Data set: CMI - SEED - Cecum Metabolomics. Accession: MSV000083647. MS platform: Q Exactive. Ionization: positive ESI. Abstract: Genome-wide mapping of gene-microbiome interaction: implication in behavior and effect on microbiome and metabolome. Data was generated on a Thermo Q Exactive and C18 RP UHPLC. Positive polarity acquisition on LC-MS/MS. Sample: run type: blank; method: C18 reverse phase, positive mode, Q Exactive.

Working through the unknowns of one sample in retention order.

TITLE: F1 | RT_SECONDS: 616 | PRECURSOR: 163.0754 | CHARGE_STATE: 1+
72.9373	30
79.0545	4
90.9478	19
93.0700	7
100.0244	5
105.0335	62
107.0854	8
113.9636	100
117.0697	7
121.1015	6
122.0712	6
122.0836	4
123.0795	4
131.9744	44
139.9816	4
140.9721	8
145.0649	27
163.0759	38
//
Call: The ion is C10H11O2+.

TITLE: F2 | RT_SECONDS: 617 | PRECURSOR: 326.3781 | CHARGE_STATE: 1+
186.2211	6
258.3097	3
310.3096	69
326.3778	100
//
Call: The ion is C22H48N+.

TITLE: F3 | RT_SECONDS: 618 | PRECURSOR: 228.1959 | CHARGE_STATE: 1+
81.0700	30 C6H9+ loss of C7H17NO2
83.0857	24 C6H11+ loss of C7H15NO2
95.0857	64 C7H11+ loss of C6H15NO2
109.1010	28 C8H13+ loss of C5H13NO2
148.8195	16
175.1480	22 C13H19+ loss of 2 H2O + NH3
210.1866	20
212.0657	100
//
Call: The ion is C13H26NO2+. Confidence 0.99.

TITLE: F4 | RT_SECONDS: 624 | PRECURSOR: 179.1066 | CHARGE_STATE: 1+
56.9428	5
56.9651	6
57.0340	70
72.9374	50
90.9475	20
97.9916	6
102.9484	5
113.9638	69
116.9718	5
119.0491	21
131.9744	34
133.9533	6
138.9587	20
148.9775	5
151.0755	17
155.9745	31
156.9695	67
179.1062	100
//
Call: C11H15O2+; most likely C11H14O2 as [M+H]+. No structure assigned.

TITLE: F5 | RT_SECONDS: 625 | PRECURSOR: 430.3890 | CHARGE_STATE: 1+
311.2941	100 C20H39O2+ loss of C5H13NO2
312.2981	14
430.3896	14 C25H52NO4+ precursor
//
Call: Ion formula probably C25H52NO4+. Confidence 0.78.

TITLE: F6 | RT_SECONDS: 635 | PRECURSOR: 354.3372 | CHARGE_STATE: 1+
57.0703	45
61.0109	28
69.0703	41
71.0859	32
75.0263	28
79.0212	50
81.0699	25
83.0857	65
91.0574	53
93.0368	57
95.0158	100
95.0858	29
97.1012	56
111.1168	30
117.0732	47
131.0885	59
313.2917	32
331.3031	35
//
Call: By mass alone: 111.1168 C8H15+, 97.1012 C7H13+, 95.0858 C7H11+, 83.0857 C6H11+, 81.0699 C6H9+, 71.0859 C5H11+, 69.0703 C5H9+, 57.0703 C4H9+. No formula scored well. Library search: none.

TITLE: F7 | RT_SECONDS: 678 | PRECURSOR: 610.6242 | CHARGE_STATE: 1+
216.8740	5
281.2945	35 C18H37N2+
282.2785	86 C18H36NO+
283.2813	6
299.3054	22 C18H39N2O+
309.3264	28 C20H41N2+
310.3083	100
311.3123	8
327.3372	23 C20H43N2O+
545.9977	6
565.5721	17
//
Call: The ion is C38H80N3O2+. This ion alone may not settle the call. Confidence 0.96.

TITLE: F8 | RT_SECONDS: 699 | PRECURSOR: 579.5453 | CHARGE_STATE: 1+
69.0703	8 C5H9+
216.8254	7
279.3409	7
281.2947	16 C18H37N2+
282.2794	77 C18H36NO+
295.2744	43 C18H35N2O+
296.2578	77 C18H34NO2+
299.3040	10
309.3245	30
310.3093	100 C20H40NO+
311.3152	9
313.2836	10 C18H37N2O2+
323.3044	32 C20H39N2O+
324.2868	49
440.0835	8
579.5533	13
//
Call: Ion formula probably C36H71N2O3+. Confidence 0.51.
